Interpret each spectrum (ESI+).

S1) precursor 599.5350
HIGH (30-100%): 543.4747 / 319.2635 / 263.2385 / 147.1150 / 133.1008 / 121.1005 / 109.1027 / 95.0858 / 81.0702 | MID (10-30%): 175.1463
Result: Formula: undetermined. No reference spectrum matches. Retention time: 6.2 min.

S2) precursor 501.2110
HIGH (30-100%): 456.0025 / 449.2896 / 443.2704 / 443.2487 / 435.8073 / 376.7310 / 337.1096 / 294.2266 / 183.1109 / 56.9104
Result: Formula: undetermined. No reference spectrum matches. Retention time: 6.4 min.

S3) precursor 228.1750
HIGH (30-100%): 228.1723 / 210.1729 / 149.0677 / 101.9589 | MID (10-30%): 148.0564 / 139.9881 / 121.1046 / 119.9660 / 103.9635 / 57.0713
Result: Formula: undetermined. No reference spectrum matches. Retention time: 6.5 min.

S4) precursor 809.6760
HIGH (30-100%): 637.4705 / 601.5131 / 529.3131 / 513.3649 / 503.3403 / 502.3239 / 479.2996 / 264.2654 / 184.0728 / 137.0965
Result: Formula: undetermined. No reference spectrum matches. Retention time: 6.5 min.

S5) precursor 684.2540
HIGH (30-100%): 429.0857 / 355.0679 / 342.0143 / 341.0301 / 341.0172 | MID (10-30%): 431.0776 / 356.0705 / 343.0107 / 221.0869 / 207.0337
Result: Reads as siloxane background ion. (p = 0.95). Retention time: 6.5 min.

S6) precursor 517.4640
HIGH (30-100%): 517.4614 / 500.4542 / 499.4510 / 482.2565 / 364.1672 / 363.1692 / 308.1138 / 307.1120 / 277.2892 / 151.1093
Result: Formula: undetermined. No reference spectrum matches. Retention time: 6.4 min.

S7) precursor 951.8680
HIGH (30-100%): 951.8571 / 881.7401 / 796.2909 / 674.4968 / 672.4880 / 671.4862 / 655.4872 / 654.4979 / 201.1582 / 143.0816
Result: Formula: undetermined. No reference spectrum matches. Retention time: 6.2 min.

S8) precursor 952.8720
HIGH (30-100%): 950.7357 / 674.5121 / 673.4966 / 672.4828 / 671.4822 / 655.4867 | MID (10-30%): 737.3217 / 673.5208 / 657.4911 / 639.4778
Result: Ion formula probably C62H114NO5+. Retention time: 6.5 min.

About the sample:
Acquired on: Xevo TQ MS
Sample: run type: blank
Data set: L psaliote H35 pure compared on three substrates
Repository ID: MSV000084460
